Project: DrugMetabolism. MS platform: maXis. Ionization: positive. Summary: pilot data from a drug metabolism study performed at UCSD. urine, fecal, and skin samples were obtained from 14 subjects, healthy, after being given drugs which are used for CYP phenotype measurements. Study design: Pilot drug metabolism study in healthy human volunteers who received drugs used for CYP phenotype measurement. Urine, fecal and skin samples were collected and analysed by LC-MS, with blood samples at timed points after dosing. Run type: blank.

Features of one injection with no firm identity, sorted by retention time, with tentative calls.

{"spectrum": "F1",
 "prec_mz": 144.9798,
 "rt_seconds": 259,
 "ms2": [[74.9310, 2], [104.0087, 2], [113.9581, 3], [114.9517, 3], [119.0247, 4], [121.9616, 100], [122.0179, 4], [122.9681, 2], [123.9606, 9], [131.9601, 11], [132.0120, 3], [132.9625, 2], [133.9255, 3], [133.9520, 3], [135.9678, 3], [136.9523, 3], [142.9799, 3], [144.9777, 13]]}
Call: Likely inorganic or metal-containing ion. Estimated probability 0.80.

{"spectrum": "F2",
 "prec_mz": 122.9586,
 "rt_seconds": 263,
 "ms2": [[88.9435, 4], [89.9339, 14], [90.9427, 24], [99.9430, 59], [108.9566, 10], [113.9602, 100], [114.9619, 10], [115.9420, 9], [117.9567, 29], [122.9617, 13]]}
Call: Likely inorganic or metal-containing ion. Estimated probability 0.80.

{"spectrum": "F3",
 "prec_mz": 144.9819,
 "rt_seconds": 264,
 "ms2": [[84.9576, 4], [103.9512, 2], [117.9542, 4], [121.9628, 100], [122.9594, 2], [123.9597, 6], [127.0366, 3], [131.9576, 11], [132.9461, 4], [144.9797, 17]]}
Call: Likely inorganic or metal-containing ion. Estimated probability 0.80.

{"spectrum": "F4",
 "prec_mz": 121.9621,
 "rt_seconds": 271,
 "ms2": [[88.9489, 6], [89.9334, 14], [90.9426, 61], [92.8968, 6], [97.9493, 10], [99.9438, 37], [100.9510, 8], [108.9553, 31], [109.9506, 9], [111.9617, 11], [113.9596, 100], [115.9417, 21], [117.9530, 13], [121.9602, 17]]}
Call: Likely inorganic or metal-containing ion. Estimated probability 0.80.

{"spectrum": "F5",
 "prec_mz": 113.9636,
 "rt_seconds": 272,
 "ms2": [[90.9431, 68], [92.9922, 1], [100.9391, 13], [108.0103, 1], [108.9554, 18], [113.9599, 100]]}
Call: Probably not a sample metabolite as such: iron adduct ion, FeC2H4NO+. Estimated probability 0.96.

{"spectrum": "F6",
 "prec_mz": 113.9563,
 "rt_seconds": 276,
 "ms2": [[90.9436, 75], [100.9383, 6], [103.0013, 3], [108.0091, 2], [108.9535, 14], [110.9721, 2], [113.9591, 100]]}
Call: Likely inorganic or metal-containing ion. This scan alone may not settle the call. Estimated probability 0.75.

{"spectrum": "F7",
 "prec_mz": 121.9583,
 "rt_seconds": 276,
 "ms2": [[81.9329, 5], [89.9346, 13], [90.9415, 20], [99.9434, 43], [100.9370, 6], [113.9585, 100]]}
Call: Likely inorganic or metal-containing ion. Estimated probability 0.80.

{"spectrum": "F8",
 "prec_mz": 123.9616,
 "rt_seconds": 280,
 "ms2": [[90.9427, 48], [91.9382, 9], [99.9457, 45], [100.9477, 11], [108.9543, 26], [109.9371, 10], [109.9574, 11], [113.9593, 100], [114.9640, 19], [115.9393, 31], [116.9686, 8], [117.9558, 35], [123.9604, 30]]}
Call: Likely inorganic or metal-containing ion. Estimated probability 0.80.

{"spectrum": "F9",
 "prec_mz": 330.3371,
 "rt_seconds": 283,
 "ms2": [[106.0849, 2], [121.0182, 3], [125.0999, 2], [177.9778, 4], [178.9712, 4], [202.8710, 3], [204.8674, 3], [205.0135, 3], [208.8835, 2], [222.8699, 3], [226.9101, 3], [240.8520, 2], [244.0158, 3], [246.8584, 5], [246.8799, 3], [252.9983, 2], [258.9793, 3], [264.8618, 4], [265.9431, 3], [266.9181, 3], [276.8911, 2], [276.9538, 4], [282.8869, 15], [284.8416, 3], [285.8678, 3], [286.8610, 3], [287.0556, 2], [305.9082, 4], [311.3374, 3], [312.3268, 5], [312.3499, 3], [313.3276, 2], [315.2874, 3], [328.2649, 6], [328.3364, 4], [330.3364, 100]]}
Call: Tentative composition C20H44NO2+. This spectrum alone may not be enough to confirm it.

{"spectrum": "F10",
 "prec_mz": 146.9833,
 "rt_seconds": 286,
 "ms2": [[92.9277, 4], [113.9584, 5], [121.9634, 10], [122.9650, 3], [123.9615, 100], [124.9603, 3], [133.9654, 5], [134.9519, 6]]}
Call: Likely inorganic or metal-containing ion. Estimated probability 0.80.

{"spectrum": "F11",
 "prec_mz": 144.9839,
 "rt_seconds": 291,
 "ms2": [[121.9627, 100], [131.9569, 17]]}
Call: Tentative composition C5H2N2NaS+. This scan alone may not settle the call. Much of the strong signal is not assigned to this ion.

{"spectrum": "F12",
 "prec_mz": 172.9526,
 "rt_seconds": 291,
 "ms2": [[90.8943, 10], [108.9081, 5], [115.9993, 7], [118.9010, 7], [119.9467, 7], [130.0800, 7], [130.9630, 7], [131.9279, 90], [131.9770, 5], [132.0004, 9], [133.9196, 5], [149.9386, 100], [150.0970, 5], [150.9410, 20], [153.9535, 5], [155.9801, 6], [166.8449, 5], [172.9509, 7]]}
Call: Likely inorganic or metal-containing ion. Estimated probability 0.80.

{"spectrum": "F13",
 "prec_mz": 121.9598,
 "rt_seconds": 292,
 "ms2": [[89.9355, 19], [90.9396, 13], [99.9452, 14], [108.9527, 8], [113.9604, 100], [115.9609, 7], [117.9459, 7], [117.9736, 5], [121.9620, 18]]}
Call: Likely inorganic or metal-containing ion. Estimated probability 0.80.

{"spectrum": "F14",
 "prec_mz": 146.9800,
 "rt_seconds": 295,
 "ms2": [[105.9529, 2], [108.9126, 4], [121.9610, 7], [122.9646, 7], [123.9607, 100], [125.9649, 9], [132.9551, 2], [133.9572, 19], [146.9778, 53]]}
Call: Likely inorganic or metal-containing ion. Estimated probability 0.80.

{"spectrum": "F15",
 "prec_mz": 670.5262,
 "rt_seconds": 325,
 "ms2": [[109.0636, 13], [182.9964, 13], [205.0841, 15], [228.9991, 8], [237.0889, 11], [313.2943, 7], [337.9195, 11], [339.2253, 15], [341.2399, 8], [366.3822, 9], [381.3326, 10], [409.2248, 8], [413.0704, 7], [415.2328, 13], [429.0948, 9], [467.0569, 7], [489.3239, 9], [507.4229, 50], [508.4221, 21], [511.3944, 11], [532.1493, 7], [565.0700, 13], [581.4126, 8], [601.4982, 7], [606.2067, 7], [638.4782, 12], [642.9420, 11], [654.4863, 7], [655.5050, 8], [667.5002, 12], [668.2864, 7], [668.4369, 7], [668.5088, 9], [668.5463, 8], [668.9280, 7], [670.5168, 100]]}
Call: Candidate ion formulas, none certain: C38H72NO8+ 0.41.

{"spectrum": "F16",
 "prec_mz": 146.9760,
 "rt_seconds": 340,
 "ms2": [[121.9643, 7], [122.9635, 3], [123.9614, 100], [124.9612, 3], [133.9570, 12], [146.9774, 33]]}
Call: Likely inorganic or metal-containing ion. Estimated probability 0.80.
